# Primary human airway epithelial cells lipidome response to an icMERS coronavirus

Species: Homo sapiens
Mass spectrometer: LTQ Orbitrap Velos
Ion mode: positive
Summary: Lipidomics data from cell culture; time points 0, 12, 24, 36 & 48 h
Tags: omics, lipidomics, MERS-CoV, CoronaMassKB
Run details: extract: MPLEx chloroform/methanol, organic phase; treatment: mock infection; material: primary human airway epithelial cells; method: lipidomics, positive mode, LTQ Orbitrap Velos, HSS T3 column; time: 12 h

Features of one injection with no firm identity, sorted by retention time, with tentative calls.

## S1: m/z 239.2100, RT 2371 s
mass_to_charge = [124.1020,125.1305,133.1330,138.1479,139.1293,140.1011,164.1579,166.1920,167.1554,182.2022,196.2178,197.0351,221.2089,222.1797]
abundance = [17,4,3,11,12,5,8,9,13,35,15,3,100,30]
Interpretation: Ion formula C14H27N2O+; adduct and structure open. This scan alone may not settle the call. Much of the strong signal is not assigned to this ion.

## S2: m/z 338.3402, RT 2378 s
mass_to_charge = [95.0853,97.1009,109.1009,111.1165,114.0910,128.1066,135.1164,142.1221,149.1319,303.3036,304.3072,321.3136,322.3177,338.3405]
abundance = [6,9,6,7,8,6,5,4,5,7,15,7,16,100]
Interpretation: Ion formula C22H44NO+; adduct and structure open. (p = 0.92).
Annotated peaks: 338.3405: C22H44NO+ (precursor) | 321.3136: C22H41O+ (NH3 lost) | 303.3036: C22H39+ (H2O + NH3 lost) | 149.1319: C11H17+ (C11H27NO lost) | 142.1221: C8H16NO+ (C14H28 lost) | 135.1164: C10H15+ | 128.1066: C7H14NO+ | 114.0910: C6H12NO+ | 111.1165: C8H15+ | 109.1009: C8H13+ | 97.1009: C7H13+ | 95.0853: C7H11+

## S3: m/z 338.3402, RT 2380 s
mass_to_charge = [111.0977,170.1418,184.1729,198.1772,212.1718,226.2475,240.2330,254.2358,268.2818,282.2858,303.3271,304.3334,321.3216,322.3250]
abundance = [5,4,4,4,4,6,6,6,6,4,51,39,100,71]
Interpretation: Ion formula C22H44NO+; adduct and structure open. This scan alone may not settle the call. Much of the strong signal is not assigned to this ion.

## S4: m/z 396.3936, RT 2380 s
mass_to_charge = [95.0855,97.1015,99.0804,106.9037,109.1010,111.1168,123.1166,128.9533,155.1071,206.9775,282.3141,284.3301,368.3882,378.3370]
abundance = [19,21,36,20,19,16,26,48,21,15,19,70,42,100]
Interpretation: Fragments with one fitting formula: 155.1071 C9H15O2+, 123.1166 C9H15+, 111.1168 C8H15+, 109.1010 C8H13+, 99.0804 C6H11O+, 97.1015 C7H13+, 95.0855 C7H11+.

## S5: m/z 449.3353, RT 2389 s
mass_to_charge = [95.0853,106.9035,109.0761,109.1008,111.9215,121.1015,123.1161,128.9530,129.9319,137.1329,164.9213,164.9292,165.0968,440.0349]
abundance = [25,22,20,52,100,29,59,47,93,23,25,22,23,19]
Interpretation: Tentative composition C26H45N2O4+. This scan alone may not settle the call.

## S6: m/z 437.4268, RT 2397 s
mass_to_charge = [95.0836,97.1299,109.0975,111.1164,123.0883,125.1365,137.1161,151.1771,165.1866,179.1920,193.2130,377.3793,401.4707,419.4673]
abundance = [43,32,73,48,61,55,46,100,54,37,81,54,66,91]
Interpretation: Fragments with one fitting formula: 111.1164 C8H15+.

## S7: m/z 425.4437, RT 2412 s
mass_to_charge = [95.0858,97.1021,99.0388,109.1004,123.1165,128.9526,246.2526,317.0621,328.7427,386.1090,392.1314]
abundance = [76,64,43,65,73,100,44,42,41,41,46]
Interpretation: Tentative composition C27H57N2O+.

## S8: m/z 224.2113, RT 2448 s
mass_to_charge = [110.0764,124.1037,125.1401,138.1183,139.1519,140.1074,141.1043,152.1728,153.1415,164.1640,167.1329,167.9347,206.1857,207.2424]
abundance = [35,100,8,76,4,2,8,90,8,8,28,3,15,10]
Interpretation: Ion formula C13H26N3+; adduct and structure open. This scan alone may not settle the call. Much of the strong signal is not assigned to this ion.

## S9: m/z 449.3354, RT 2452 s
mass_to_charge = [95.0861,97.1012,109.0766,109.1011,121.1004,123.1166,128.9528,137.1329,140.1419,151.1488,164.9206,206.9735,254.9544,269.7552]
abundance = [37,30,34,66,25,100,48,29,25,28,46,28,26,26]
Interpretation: Tentative composition C26H45N2O4+. (p = 0.79).
Annotated peaks: 137.1329: C10H17+ | 123.1166: C9H15+ | 121.1004: C9H13+ | 109.1011: C8H13+ | 109.0766: C6H9N2+ | 97.1012: C7H13+ | 95.0861: C7H11+

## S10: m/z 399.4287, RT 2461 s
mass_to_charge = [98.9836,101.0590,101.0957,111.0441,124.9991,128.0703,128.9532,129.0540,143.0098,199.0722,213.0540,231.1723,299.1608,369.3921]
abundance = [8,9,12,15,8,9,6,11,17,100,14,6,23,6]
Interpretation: Fragments with one fitting formula: 128.0703 C6H10NO2+, 111.0441 C6H7O2+.

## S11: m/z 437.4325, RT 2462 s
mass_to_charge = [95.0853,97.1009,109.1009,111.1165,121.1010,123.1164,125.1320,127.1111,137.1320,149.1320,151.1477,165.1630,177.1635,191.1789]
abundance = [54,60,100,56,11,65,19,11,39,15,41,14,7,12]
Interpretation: C29H57O2+; most likely C29H56O2 as [M+H]+. No structure assigned. (p = 0.86).
Annotated peaks: 191.1789: C14H23+ | 177.1635: C13H21+ | 165.1630: C12H21+ | 151.1477: C11H19+ | 149.1320: C11H17+ | 137.1320: C10H17+ | 127.1111: C8H15O+ | 125.1320: C9H17+ | 123.1164: C9H15+ | 121.1010: C9H13+ | 111.1165: C8H15+ | 109.1009: C8H13+ | 97.1009: C7H13+ | 95.0853: C7H11+

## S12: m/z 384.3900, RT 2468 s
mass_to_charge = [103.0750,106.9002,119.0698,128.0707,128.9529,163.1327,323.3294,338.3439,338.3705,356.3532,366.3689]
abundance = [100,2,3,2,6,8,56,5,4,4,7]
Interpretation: Fragments with one fitting formula: 163.1327 C8H19O3+, 103.0750 C5H11O2+.

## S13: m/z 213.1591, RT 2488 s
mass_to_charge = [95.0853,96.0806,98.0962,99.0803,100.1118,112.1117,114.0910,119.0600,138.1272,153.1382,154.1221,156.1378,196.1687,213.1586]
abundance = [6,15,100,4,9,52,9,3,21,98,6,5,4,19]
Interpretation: C11H21N2O2+; most likely C11H20N2O2 as [M+H]+. No structure assigned. (p = 0.89).
Annotated peaks: 213.1586: C11H21N2O2+ (precursor) | 156.1378: C9H18NO+ (C2H3NO lost) | 154.1221: C9H16NO+ (C2H5NO lost) | 153.1382: C9H17N2+ (C2H4O2 lost) | 138.1272: C9H16N+ (C2H5NO2 lost) | 114.0910: C6H12NO+ (C5H9NO lost) | 112.1117: C7H14N+ (C4H7NO2 lost) | 100.1118: C6H14N+ (C5H7NO2 lost) | 98.0962: C6H12N+ (C5H9NO2 lost) | 96.0806: C6H10N+ (C5H11NO2 lost) | 95.0853: C7H11+ (C4H10N2O2 lost)

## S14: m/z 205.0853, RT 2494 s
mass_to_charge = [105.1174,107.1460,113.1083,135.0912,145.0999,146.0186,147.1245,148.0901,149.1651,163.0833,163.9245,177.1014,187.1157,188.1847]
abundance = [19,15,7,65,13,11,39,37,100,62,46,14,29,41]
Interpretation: Fragments with one fitting formula: 135.0912 C8H11N2+.

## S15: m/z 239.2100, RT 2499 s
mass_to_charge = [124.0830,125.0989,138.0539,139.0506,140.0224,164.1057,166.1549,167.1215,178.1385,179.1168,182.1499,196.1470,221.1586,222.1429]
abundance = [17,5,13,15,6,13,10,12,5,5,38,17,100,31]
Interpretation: Ion formula C14H27N2O+; adduct and structure open. This scan alone may not settle the call. Much of the strong signal is not assigned to this ion.

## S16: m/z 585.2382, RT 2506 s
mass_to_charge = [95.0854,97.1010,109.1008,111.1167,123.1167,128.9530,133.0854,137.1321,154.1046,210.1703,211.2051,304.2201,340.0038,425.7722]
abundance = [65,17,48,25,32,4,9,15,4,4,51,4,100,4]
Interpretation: Fragments with one fitting formula: 137.1321 C10H17+, 123.1167 C9H15+, 111.1167 C8H15+, 109.1008 C8H13+, 97.1010 C7H13+, 95.0854 C7H11+.

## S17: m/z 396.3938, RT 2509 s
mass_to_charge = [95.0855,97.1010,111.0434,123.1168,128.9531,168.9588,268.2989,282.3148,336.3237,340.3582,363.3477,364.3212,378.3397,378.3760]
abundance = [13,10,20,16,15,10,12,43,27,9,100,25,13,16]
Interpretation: Fragments with one fitting formula: 123.1168 C9H15+, 97.1010 C7H13+, 95.0855 C7H11+. Tentative formulas, best first: C24H50N3O+ (score 0.15, explains 53%).

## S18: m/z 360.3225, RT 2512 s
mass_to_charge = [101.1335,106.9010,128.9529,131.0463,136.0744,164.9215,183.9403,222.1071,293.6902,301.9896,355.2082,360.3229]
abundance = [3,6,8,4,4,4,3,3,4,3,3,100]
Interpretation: Ion formula C22H43NNaO+; adduct and structure open. This ion alone may not settle the call.

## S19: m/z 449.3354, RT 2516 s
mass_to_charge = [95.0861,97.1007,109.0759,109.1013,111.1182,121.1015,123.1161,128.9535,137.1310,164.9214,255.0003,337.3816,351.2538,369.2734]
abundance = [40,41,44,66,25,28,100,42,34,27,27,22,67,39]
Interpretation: Tentative composition C26H45N2O4+. (p = 0.74).
Annotated peaks: 369.2734: C20H37N2O4+ (C6H8 lost) | 351.2538: C21H35O4+ (C5H10N2 lost) | 123.1161: C9H15+ | 121.1015: C9H13+ | 109.1013: C8H13+ | 109.0759: C6H9N2+ | 97.1007: C7H13+ | 95.0861: C7H11+

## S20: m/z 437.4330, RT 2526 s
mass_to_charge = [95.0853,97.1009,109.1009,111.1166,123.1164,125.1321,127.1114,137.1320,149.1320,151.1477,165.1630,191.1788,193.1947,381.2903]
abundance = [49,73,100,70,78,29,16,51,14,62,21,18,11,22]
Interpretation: C29H57O2+; most likely C29H56O2 as [M+H]+. No structure assigned. (p = 0.86).
Annotated peaks: 193.1947: C14H25+ | 191.1788: C14H23+ | 165.1630: C12H21+ | 151.1477: C11H19+ | 149.1320: C11H17+ | 137.1320: C10H17+ | 127.1114: C8H15O+ | 125.1321: C9H17+ | 123.1164: C9H15+ | 111.1166: C8H15+ | 109.1009: C8H13+ | 97.1009: C7H13+ | 95.0853: C7H11+

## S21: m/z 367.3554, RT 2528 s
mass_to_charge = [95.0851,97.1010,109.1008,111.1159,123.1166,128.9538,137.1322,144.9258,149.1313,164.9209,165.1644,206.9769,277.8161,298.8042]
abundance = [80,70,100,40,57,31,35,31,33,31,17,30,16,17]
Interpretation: Tentatively the lipid FA 24:1 (C24H46O2, [M+H]+). (p = 0.60).
Annotated peaks: 149.1313: C11H17+ | 137.1322: C10H17+ | 123.1166: C9H15+ | 111.1159: C8H15+ | 109.1008: C8H13+ | 97.1010: C7H13+ | 95.0851: C7H11+

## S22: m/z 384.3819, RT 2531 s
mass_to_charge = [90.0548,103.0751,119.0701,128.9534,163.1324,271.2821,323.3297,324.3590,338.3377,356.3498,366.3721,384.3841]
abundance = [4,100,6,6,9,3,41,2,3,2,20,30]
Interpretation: Tentative composition C24H50NO2+. (p = 0.74).
Chance of each structure for C24H49NO2 [M+H]+: NAE 22:0, CCCCCCCCCCCCCCCCCCCCCC(=O)NCCO (16%) | not listed (84%)
Annotated peaks: 384.3841: C24H50NO2+ (precursor) | 366.3721: C24H48NO+ (H2O lost) | 323.3297: C22H43O+ (C2H7NO lost) | 103.0751: C5H11O2+

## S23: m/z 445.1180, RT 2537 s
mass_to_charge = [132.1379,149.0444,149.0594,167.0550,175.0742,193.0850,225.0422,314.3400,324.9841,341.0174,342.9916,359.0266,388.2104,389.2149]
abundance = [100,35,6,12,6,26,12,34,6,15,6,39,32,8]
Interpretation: Likely siloxane background ion. (p = 0.95)

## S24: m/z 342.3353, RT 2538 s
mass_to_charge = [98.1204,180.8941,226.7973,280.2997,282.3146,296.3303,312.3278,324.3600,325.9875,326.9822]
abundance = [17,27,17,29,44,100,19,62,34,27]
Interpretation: [M+H]+ of C21H43NO2; a weak lead is 2-(octadecylamino)propanoic acid, CCCCCCCCCCCCCCCCCCNC(C)C(=O)O or something close to it.

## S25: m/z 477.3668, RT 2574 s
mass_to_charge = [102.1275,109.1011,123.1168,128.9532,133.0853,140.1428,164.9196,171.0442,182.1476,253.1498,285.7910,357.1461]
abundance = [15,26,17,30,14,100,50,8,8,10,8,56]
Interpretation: Tentative composition C28H49N2O4+. This scan alone may not settle the call. (p = 0.79).
Chance of each structure for C28H48N2O4 [M+H]+: CCN(CC(O)COc1ccc(OCC(O)CN(CC)C2CCCCC2)cc1)C1CCCCC1 (10%) | not listed (90%)
Annotated peaks: 171.0442: C11H7O2+ | 140.1428: C9H18N+ | 123.1168: C9H15+ | 109.1011: C8H13+ | 102.1275: C6H16N+

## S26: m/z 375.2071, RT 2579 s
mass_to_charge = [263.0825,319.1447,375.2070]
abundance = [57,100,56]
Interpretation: Tentative composition C22H32O3P+. (p = 0.64).
Chance of each structure for C22H31O3P [M+H]+: bis(2-tert-butyl-4-methylphenyl) hydrogen phosphite, Cc1ccc(OP(O)Oc2ccc(C)cc2C(C)(C)C)c(C(C)(C)C)c1 (7%) | bis(4-tert-butyl-2-methylphenyl) hydrogen phosphite, Cc1cc(C(C)(C)C)ccc1OP(O)Oc1ccc(C(C)(C)C)cc1C (5%) | not listed (88%)
Annotated peaks: 375.2070: C22H32O3P+ (precursor) | 319.1447: C18H24O3P+ (C4H8 lost) | 263.0825: C14H16O3P+ (C8H16 lost)

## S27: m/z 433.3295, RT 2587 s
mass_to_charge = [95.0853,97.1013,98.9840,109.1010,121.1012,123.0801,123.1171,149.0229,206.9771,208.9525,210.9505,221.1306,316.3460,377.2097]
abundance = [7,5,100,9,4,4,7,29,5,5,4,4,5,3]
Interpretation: Fragments with one fitting formula: 123.1171 C9H15+, 109.1010 C8H13+, 97.1013 C7H13+, 95.0853 C7H11+.

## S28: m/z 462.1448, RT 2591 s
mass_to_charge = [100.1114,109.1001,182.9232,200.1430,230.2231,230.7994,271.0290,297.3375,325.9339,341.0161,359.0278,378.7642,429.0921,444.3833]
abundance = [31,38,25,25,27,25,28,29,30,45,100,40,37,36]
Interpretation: Fragments with one fitting formula: 109.1001 C8H13+, 100.1114 C6H14N+.

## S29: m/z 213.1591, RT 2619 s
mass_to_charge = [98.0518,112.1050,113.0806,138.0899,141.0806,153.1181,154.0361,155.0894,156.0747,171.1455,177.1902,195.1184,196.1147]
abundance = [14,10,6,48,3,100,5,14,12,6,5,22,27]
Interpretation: Ion formula C11H21N2O2+; adduct and structure open. This scan alone may not settle the call. Much of the strong signal is not assigned to this ion.
